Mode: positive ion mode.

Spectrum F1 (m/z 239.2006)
strong (>30%): 85.065 [C5H9O+] 123.081 [C8H11O+] 161.133 [C12H17+] 207.138
medium (5-30%): 57.070 [C4H9+] 81.070 [C6H9+] 95.086 [C7H11+] 105.070 [C8H9+] 109.101 [C8H13+] 119.086 [C9H11+] 121.101 [C9H13+] 133.101 147.117 151.075 151.112 [C10H15O+] 179.143 [C12H19O+] 189.127 211.170 [C13H23O2+] 221.154 239.201 [C15H27O2+ (precursor)]
weak (<5%): 107.086 [C8H11+] 123.117 [C9H15+]
Assignment: C15H27O2+; most likely C15H26O2 as [M+H]+. No structure assigned. Confidence 0.81. RT 1224 s.

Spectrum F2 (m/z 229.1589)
strong (>30%): 81.070 [C6H9+] 95.086 [C7H11+] 151.148 161.133 [C12H17+] 179.143 [C12H19O+] 197.154
medium (5-30%): 67.054 [C5H7+] 83.086 [C6H11+] 105.070 [C8H9+] 109.101 [C8H13+] 119.086 [C9H11+] 121.101 [C9H13+] 133.101 [C10H13+] 169.159 215.164 229.159 [C16H21O+ (precursor)]
weak (<5%): 69.070 [C5H9+] 93.070 107.086 [C8H11+] 135.117 137.096 [C9H13O+] 137.133 [C10H17+]
Assignment: Tentative composition C16H21O+. Confidence 0.87. RT 1231 s.

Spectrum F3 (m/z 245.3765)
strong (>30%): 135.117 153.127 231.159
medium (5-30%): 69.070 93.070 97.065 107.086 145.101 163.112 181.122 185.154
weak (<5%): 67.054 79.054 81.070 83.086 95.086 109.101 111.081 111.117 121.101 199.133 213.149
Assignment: No confident formula. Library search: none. RT 1239 s.

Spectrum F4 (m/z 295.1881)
strong (>30%): 295.189 [C15H28NaO4+ (precursor)]
medium (5-30%): 69.070 [C5H9+] 81.070 [C6H9+] 93.070 [C7H9+] 95.086 [C7H11+] 107.086 [C8H11+] 109.101 [C8H13+] 119.086 [C9H11+] 121.101 [C9H13+] 133.101 [C10H13+] 149.133 [C11H17+] 161.096 [C11H13O+] 161.132 [C12H17+] 175.148 [C13H19+] 193.122 [C12H17O2+] 221.118 235.169 [C15H23O2+] 245.154 249.223 263.165 277.179 277.216
Assignment: Ion formula C15H28NaO4+; adduct and structure open. Another ion of the same compound would help confirm this. Confidence 0.94. RT 1245 s.

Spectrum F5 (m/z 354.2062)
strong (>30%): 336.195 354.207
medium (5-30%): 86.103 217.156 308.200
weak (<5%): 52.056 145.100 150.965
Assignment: Tentative composition C22H28NO3+. RT 1250 s.

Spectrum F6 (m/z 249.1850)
strong (>30%): 217.122 249.185 [C16H25O2+ (precursor)]
medium (5-30%): 59.049 [C3H7O+] 95.086 [C7H11+] 107.086 [C8H11+] 119.086 [C9H11+] 121.101 [C9H13+] 133.101 [C10H13+] 135.117 [C10H15+] 147.117 [C11H15+] 161.096 [C11H13O+] 189.128 [C13H17O+] 189.164 [C14H21+] 203.180 [C15H23+] 231.175 [C16H23O+]
weak (<5%): 81.070 [C6H9+] 93.070 [C7H9+] 137.060 [C8H9O2+] 175.112 [C12H15O+] 175.148 [C13H19+] 213.164 [C16H21+] 231.137
Assignment: Ion formula C16H25O2+; adduct and structure open. Confidence 1.00. RT 1255 s.

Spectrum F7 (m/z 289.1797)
strong (>30%): 229.159 [C16H21O+] 257.154 [C17H21O2+] 271.146 289.179 [C18H25O3+ (precursor)]
medium (5-30%): 95.086 [C7H11+] 109.101 [C8H13+] 133.101 [C10H13+] 145.101 [C11H13+] 147.117 [C11H15+] 161.133 [C12H17+] 187.112 [C13H15O+] 211.148 [C16H19+] 215.084 215.107 [C14H15O2+] 215.143 [C15H19O+] 229.122 [C15H17O2+] 239.144 [C17H19O+] 243.174 [C17H23O+] 243.211 247.170 [C16H23O2+] 271.170 [C18H23O2+] 271.206
Assignment: Ion formula C18H25O3+; adduct and structure open. Confidence 0.96. RT 1261 s.

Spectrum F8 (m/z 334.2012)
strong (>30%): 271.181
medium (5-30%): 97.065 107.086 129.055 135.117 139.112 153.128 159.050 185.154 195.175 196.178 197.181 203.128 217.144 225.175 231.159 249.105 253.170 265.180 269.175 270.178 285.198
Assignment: Ion formula C19H28NO4+; adduct and structure open. Another ion of the same compound would help confirm this. Some main peaks are unassigned, so the spectrum may be mixed. RT 1266 s.

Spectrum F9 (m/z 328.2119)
strong (>30%): 57.070 [C4H9+] 195.102 [C11H15O3+] 227.128 [C12H19O4+]
medium (5-30%): 109.101 [C8H13+] 135.081 [C9H11O+] 140.883 149.096 [C10H13O+] 150.164 167.107 [C10H15O2+] 177.091 [C11H13O2+] 181.122 [C11H17O2+] 190.043 199.133 [C11H19O3+] 209.117 [C12H17O3+] 211.132 [C12H19O3+] 215.896 217.012 217.024 222.121 279.197 297.207 307.167
Assignment: Tentative composition C17H30NO5+. Confidence 0.70. RT 1267 s.

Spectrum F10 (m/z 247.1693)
strong (>30%): 71.086 [C5H11+] 85.101 [C6H13+] 89.060 107.070 159.117 [C12H15+] 201.164 [C15H21+] 247.169 [C16H23O2+ (precursor)]
medium (5-30%): 57.070 [C4H9+] 119.086 [C9H11+] 145.101 [C11H13+] 173.132 [C13H17+] 187.112 [C13H15O+] 191.107 [C12H15O2+] 205.123 [C13H17O2+] 219.174 [C15H23O+] 229.159 [C16H21O+]
weak (<5%): 59.049 [C3H7O+] 133.101 [C10H13+] 163.112 [C11H15O+] 173.096 [C12H13O+] 187.148 [C14H19+] 198.157
Assignment: Ion formula C16H23O2+; adduct and structure open. May be an in-source fragment. Confidence 1.00. RT 1271 s.

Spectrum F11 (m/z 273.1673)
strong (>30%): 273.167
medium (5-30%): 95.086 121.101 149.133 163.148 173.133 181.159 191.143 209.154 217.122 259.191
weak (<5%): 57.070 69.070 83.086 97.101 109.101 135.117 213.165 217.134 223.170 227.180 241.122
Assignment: Fragments with one fitting formula: 173.133 C13H17+, 163.148 C12H19+, 149.133 C11H17+, 135.117 C10H15+, 121.101 C9H13+, 109.101 C8H13+, 97.101 C7H13+, 95.086 C7H11+, 83.086 C6H11+, 69.070 C5H9+, 57.070 C4H9+. No confident formula. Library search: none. RT 1300 s.

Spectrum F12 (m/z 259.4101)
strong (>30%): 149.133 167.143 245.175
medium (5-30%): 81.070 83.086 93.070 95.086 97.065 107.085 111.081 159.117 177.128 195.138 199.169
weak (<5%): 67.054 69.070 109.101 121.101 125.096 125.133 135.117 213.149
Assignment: No confident formula. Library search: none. RT 1301 s.

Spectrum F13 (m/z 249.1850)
strong (>30%): 249.185 [C16H25O2+ (precursor)]
medium (5-30%): 59.049 [C3H7O+] 81.070 [C6H9+] 93.070 [C7H9+] 95.086 [C7H11+] 107.085 [C8H11+] 121.101 [C9H13+] 123.081 [C8H11O+] 133.101 [C10H13+] 135.117 [C10H15+] 137.060 [C8H9O2+] 137.097 [C9H13O+] 147.117 [C11H15+] 161.096 [C11H13O+] 161.133 [C12H17+] 173.133 [C13H17+] 189.164 [C14H21+] 203.180 [C15H23+] 213.164 [C16H21+] 217.123 221.190 [C15H25O+] 231.174 [C16H23O+]
Assignment: Ion formula C16H25O2+; adduct and structure open. May be an in-source fragment. Confidence 0.99. RT 1310 s.

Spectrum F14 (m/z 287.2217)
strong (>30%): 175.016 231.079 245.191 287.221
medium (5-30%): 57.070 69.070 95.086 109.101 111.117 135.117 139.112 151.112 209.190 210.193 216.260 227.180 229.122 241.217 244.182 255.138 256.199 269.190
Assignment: Tentative composition C16H31O4+. RT 1320 s.

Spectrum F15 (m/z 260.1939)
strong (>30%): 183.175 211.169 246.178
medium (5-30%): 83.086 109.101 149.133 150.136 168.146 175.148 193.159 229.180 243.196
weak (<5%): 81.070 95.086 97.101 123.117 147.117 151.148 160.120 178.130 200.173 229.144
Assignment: Tentative composition C14H27O4+. The selected precursor is its M+1 isotope peak. Confidence 0.53. RT 1321 s.

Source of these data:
Listed for the study as a whole: Synechococcus, environmental samples
MS platform: Q Exactive HF
Preparation in this study: Extracts analysed by reversed-phase LC-MS/MS on a Q Exactive HF in positive mode; triplicate injections.
Sample metadata: method: positive mode LC-MS/MS, Q Exactive HF; material: marine dissolved organic matter
Dataset: DOM Interlab-LCMS 2021 - Lab24
MassIVE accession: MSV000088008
